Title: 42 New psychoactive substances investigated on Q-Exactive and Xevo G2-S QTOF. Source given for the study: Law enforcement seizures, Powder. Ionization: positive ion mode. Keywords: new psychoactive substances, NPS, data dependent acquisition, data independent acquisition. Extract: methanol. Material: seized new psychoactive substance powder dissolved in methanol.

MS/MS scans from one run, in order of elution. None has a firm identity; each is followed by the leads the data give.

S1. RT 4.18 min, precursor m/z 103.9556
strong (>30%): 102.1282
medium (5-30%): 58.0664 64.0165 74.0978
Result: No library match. No confident formula.

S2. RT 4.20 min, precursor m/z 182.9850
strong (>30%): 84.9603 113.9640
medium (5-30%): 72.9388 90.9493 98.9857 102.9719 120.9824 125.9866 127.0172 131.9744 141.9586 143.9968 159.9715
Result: Reads as inorganic or metal-containing ion. This scan alone may not settle the call.

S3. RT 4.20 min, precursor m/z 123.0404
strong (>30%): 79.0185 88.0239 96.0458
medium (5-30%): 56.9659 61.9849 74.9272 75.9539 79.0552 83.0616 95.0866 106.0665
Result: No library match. No confident formula.

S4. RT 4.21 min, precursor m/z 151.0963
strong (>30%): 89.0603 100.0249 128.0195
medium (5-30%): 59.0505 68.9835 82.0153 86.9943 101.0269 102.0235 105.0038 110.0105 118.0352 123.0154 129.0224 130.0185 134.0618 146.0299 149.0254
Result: The ion is C6H15O4+. Much of the strong signal is not assigned to this ion.

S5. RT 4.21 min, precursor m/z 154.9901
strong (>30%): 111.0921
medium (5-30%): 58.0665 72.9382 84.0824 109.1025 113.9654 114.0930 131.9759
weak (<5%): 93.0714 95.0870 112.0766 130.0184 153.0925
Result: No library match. No confident formula.

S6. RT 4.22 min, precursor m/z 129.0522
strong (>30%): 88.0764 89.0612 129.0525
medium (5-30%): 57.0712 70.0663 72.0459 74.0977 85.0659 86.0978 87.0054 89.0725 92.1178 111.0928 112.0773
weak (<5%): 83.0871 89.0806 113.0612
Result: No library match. No confident formula. Small ions: 89.0612 C4H9O2+, 57.0712 C4H9+. Commonly read as 89.0612 (polyethylene glycol unit), though other structures fit.

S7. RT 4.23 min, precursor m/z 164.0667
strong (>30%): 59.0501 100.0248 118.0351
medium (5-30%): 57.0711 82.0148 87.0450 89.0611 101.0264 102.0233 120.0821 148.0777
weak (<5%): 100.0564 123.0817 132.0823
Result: Probably not a sample metabolite as such: magnesium adduct ion, MgC6H10N3O+. This scan alone may not settle the call.

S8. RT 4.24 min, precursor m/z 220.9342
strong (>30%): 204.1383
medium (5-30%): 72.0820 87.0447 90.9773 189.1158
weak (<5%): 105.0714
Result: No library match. No confident formula.

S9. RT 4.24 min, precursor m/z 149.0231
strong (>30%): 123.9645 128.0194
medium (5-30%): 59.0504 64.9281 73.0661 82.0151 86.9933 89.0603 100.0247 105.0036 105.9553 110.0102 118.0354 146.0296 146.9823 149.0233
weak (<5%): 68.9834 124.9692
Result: Ion formula probably C8H5O3+. The call may need more than this one scan. Much of the strong signal is not assigned to this ion.

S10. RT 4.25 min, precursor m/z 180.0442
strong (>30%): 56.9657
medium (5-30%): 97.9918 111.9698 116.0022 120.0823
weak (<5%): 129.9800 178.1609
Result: Probably not a sample metabolite as such: calcium adduct ion, CaC6H10N3O+.

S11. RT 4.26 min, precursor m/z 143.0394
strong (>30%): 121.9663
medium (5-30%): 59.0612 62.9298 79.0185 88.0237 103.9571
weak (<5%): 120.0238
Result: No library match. No confident formula.

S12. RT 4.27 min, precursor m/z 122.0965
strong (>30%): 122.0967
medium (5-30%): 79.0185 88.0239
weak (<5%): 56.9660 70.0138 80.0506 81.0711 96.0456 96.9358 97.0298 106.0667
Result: The ion is C8H12N+. This scan alone may not settle the call.

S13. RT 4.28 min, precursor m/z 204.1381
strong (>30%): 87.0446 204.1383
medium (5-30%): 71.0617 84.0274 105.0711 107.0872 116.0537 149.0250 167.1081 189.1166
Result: Ion formula probably C13H18NO+. The call may need more than this one scan. Much of the strong signal is not assigned to this ion.

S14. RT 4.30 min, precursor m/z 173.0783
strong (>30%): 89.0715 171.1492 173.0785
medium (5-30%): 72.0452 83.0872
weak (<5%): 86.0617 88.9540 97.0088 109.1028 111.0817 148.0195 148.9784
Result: Ion formula probably C6H14NaO4+. The call may need more than this one scan.

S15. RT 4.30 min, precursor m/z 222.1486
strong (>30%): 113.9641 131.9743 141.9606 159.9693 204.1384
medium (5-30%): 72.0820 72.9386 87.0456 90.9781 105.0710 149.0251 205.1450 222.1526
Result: The ion is C13H20NO2+. This scan alone may not settle the call. Much of the strong signal is not assigned to this ion.

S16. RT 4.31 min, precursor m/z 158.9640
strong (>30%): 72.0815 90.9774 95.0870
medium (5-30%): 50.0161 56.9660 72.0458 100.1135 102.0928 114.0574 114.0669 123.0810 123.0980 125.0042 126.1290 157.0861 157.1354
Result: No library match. No confident formula.

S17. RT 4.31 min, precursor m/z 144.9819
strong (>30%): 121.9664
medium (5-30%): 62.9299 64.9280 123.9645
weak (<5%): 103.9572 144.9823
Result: Reads as inorganic or metal-containing ion.

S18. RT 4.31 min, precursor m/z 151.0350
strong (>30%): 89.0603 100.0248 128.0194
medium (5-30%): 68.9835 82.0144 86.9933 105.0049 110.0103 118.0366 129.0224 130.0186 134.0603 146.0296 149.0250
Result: Probably not a sample metabolite as such: magnesium adduct ion, MgC5H7N2O2+.

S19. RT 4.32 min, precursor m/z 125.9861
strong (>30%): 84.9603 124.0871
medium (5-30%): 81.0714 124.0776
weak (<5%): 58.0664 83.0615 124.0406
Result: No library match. No confident formula.
